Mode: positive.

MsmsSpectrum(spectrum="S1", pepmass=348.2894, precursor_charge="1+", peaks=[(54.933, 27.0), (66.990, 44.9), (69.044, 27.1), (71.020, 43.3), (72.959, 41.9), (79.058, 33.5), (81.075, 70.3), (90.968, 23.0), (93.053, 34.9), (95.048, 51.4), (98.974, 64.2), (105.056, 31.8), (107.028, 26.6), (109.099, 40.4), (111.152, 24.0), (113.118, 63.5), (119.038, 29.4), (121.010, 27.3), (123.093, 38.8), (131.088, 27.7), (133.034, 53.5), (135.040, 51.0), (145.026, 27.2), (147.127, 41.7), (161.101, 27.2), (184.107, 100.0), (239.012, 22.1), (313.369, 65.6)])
Best ion formula, uncertain: C22H38NO2+. Much of the strong signal is not assigned to this ion. Observed at 18.1 min.

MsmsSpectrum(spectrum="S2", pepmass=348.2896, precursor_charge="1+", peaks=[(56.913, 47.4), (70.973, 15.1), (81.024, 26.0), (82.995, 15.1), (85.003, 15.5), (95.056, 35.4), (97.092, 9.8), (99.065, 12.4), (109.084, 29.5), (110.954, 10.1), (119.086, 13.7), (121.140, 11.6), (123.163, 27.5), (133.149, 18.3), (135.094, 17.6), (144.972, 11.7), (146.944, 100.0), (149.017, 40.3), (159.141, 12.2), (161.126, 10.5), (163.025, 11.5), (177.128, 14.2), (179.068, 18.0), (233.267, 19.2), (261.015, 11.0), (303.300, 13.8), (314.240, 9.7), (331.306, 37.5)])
Best ion formula, uncertain: C22H38NO2+. Much of the strong signal is not assigned to this ion. Observed at 18.1 min.

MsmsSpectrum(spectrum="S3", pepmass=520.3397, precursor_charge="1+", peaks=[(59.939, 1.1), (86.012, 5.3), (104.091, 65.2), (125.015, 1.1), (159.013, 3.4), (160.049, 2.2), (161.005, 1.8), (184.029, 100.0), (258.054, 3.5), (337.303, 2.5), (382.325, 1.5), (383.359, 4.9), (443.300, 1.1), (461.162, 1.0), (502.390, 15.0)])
Composition C26H51NO7P+; not identified further. This scan alone may not settle the call. Observed at 18.1 min.

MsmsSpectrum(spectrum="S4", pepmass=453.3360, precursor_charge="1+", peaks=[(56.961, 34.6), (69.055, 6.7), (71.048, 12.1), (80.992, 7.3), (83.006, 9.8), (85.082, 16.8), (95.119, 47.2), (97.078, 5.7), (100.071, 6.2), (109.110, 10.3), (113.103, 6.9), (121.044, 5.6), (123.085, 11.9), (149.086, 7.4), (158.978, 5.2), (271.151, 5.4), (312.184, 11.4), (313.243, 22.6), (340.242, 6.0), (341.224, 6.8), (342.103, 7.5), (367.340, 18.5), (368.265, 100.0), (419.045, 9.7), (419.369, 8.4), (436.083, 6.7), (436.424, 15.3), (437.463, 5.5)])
Composition C30H45O3+; not identified further. This scan alone may not settle the call. Much of the strong signal is not assigned to this ion. Observed at 18.1 min.

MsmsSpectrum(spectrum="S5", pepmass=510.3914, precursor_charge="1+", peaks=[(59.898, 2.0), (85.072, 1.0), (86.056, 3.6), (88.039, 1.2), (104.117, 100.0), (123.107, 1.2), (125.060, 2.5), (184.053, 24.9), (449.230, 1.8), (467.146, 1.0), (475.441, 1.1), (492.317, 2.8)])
Best ion formula, uncertain: C26H57NO6P+. This scan alone may not settle the call. Observed at 18.1 min.

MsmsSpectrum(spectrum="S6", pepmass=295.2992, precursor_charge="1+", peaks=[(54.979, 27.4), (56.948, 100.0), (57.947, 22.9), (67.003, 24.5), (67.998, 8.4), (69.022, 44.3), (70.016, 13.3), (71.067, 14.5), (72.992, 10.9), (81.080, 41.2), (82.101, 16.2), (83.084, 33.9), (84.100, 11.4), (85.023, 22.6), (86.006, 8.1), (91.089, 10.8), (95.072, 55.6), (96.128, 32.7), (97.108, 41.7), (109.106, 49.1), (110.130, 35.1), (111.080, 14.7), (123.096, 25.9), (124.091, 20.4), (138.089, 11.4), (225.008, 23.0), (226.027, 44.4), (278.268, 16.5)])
Composition C20H39O+; not identified further. This scan alone may not settle the call. Much of the strong signal is not assigned to this ion. Observed at 18.1 min.

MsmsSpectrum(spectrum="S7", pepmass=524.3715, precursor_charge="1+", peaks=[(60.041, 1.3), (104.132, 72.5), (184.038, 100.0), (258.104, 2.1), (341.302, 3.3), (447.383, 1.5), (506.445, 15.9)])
Composition C26H55NO7P+; not identified further. Observed at 18.1 min.

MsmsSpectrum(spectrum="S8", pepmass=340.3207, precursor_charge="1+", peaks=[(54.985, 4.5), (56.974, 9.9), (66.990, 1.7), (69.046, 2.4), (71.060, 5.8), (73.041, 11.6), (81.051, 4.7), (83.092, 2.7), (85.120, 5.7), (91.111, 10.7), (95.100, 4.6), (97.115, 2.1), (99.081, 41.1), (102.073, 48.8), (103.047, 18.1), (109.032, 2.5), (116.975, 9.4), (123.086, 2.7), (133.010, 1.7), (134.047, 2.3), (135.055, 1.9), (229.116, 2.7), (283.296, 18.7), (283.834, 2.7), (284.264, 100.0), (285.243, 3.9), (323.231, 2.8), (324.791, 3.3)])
Composition C21H42NO2+; not identified further. This scan alone may not settle the call. Much of the strong signal is not assigned to this ion. Observed at 18.1 min.

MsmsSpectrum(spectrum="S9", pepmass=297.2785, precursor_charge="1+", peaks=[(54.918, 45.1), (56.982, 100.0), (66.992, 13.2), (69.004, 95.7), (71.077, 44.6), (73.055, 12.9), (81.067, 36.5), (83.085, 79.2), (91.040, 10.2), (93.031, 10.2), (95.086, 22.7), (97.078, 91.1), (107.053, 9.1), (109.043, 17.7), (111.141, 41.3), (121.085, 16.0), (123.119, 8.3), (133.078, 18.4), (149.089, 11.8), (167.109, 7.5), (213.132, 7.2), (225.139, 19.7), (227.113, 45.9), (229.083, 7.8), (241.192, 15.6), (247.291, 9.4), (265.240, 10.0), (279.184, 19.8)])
Best ion formula, uncertain: C19H37O2+. Much of the strong signal is not assigned to this ion. Observed at 18.1 min.

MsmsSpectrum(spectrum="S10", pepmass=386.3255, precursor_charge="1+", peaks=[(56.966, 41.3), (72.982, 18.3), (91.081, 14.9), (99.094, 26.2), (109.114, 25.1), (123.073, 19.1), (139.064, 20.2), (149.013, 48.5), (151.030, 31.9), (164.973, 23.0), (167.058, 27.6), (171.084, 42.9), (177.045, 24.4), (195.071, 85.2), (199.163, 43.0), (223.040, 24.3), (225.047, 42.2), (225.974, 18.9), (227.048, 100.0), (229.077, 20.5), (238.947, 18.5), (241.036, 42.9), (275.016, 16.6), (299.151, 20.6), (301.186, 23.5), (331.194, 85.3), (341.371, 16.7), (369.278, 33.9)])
Reads as siloxane background ion. This scan alone may not settle the call. (p = 0.93). Observed at 18.1 min.

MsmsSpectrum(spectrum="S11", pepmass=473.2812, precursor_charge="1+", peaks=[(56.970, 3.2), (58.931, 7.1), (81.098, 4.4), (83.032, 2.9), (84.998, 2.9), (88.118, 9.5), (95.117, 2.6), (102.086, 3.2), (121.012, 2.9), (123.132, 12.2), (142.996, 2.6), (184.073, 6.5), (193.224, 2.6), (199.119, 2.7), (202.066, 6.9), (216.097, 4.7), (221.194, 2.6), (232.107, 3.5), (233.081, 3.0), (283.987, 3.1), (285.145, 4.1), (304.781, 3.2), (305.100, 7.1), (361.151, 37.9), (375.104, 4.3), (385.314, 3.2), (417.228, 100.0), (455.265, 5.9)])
Best ion formula, uncertain: C28H42O4P+. This scan alone may not settle the call. Much of the strong signal is not assigned to this ion. Observed at 18.1 min.

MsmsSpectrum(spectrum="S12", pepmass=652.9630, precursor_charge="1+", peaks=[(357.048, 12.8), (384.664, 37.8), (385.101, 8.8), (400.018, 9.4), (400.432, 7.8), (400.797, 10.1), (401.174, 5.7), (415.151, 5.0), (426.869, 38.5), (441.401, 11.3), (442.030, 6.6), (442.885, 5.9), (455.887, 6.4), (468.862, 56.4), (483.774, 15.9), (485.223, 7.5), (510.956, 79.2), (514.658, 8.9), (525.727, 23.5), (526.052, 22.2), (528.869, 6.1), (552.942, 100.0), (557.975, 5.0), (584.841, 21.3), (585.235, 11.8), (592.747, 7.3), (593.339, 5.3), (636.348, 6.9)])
Reads as inorganic or metal-containing ion. (p = 0.65). Observed at 18.1 min.

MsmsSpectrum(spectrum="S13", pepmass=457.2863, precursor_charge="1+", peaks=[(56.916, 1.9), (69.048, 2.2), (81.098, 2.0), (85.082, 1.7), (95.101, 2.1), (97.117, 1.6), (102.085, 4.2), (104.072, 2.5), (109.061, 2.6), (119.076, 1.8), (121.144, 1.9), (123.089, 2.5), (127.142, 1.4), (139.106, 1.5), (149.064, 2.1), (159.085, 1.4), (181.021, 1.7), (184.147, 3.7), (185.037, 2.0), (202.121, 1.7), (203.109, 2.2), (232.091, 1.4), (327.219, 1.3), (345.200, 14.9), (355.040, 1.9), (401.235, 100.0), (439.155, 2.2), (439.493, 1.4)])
Best ion formula, uncertain: C28H42O3P+. This scan alone may not settle the call. Much of the strong signal is not assigned to this ion. Observed at 18.1 min.

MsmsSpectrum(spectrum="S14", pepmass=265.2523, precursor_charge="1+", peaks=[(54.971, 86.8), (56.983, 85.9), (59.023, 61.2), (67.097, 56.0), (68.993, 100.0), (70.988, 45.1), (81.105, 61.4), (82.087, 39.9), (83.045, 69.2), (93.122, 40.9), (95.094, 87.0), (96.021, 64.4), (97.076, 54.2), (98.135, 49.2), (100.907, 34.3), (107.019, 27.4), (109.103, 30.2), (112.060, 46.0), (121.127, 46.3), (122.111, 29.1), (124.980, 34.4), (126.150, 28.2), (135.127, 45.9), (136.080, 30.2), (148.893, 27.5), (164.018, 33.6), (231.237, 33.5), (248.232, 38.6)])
Best ion formula, uncertain: C18H33O+. May be an in-source fragment. Much of the strong signal is not assigned to this ion. Observed at 18.1 min.

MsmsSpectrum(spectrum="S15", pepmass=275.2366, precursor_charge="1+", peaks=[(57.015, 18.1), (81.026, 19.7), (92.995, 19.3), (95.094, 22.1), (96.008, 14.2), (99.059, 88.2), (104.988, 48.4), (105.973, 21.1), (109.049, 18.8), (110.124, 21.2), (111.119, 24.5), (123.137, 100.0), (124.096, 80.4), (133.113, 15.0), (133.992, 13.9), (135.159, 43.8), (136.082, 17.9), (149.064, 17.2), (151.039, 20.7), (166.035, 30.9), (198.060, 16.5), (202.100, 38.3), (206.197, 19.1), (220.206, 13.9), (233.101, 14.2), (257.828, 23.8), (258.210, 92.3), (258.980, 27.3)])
Mass differences fit NH3 to 258.210. Observed at 18.1 min.

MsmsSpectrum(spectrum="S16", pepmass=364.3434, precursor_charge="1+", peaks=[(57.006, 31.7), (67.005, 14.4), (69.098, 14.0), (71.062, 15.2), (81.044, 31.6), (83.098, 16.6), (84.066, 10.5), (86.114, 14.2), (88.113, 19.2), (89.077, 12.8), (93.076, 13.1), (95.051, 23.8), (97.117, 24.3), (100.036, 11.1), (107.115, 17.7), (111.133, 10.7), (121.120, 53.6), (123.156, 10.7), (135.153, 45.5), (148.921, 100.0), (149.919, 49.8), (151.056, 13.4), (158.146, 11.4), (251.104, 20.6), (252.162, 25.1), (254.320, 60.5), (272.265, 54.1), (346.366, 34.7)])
Unknown. Observed at 18.1 min.

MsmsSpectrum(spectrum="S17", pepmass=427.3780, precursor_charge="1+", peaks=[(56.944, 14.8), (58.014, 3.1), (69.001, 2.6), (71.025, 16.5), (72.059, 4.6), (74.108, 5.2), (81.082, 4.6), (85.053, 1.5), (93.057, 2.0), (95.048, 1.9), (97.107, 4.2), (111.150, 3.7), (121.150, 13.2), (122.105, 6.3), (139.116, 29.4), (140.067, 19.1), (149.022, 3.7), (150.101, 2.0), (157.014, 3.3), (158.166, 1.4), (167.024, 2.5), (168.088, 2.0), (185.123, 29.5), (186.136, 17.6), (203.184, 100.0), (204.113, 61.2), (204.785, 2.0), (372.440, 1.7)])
Composition C26H51O4+; not identified further. This scan alone may not settle the call. Much of the strong signal is not assigned to this ion. Observed at 18.1 min.

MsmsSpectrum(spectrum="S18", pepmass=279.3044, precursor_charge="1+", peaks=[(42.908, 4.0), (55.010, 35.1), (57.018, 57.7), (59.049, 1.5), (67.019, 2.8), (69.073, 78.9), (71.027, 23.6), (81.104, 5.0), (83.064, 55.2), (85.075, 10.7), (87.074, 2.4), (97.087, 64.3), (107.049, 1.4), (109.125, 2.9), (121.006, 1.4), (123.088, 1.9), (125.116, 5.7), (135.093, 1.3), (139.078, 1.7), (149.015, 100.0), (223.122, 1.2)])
Composition C20H39+; not identified further. This scan alone may not settle the call. Much of the strong signal is not assigned to this ion. Observed at 18.1 min.

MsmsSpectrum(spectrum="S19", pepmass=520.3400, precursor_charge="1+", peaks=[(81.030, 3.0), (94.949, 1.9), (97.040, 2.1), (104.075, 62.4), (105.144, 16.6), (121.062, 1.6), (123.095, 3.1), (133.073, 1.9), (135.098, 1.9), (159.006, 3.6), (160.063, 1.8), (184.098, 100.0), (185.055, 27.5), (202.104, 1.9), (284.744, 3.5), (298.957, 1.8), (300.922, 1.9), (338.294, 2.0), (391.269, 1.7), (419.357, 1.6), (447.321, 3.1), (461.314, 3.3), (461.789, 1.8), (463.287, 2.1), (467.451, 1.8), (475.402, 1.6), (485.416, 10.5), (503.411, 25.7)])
Composition C26H51NO7P+; not identified further. This scan alone may not settle the call. Observed at 18.1 min.

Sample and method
Source: Homo sapiens
Acquired on: Orbitrap Eclipse
Material: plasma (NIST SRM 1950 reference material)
Method: MS/MS in quadrupole linear ion trap
Project: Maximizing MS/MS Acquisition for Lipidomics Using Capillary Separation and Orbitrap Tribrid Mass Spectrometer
